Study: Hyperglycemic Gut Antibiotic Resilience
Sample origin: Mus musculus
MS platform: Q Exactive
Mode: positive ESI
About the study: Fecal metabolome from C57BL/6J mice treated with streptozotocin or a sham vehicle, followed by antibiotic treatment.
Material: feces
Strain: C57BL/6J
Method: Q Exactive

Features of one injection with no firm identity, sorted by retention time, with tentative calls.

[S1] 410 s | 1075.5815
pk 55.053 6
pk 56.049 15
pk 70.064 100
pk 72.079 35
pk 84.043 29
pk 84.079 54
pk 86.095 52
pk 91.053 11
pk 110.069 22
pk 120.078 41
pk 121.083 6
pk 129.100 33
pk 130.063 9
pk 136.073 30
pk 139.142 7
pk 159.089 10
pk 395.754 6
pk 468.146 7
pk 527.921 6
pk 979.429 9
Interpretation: By mass alone: 86.095 C5H12N+, 84.079 C5H10N+, 72.079 C4H10N+, 70.064 C4H8N+, 56.049 C3H6N+, 55.053 C4H7+. Possible markers: 86.095 (leucine or isoleucine immonium), 84.079 (lysine or pipecolate immonium), 70.064 (proline immonium). Formula: undetermined. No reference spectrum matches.

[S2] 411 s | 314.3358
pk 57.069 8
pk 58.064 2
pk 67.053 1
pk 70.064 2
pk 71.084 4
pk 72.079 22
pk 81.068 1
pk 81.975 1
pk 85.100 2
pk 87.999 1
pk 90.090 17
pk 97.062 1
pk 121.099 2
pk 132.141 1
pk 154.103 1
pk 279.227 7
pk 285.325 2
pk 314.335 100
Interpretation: By mass alone: 72.079 C4H10N+, 71.084 C5H11+, 70.064 C4H8N+, 58.064 C3H8N+, 57.069 C4H9+. Formula: undetermined. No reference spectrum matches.

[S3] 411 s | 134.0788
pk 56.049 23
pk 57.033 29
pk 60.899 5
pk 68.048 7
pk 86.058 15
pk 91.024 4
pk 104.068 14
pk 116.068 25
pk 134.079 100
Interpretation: Mass differences fit H2O to 116.068, CH2O to 104.068. By mass alone: 57.033 C3H5O+, 56.049 C3H6N+. Formula: undetermined. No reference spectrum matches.

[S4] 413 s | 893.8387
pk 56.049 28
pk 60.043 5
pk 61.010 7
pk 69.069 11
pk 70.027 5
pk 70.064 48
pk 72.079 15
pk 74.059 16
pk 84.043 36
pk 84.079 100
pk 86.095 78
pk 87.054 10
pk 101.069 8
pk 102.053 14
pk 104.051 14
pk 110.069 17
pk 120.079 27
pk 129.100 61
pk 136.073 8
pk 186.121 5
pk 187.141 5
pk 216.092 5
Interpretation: By mass alone: 84.079 C5H10N+, 74.059 C3H8NO+, 72.079 C4H10N+, 70.064 C4H8N+, 69.069 C5H9+, 56.049 C3H6N+. Possible markers: 84.079 (lysine or pipecolate immonium), 70.064 (proline immonium). Formula: undetermined. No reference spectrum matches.

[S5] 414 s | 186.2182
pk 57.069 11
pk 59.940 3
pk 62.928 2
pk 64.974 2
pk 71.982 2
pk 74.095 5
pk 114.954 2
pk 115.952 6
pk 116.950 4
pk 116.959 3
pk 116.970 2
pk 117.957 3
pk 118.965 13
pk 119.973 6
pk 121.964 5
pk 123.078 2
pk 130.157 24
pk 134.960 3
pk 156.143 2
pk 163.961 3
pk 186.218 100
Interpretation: By mass alone: 74.095 C4H12N+. Formula: undetermined. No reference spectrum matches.

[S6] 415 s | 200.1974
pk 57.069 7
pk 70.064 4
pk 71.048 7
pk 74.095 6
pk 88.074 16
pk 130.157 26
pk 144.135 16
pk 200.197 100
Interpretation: Formula: undetermined. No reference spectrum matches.

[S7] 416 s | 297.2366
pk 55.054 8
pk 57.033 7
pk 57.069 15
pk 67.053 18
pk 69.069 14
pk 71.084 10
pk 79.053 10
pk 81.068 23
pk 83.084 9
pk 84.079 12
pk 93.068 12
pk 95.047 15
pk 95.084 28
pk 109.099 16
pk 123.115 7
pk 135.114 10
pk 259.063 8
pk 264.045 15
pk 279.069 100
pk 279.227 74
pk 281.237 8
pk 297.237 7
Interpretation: By mass alone: 84.079 C5H10N+, 83.084 C6H11+, 71.084 C5H11+, 69.069 C5H9+, 57.069 C4H9+, 57.033 C3H5O+, 55.054 C4H7+. Formula: undetermined. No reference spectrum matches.

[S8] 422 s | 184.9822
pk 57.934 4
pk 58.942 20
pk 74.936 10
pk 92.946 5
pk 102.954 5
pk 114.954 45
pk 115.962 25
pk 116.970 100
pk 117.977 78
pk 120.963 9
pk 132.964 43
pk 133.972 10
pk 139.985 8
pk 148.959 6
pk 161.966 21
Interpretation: Likely inorganic or metal-containing ion.
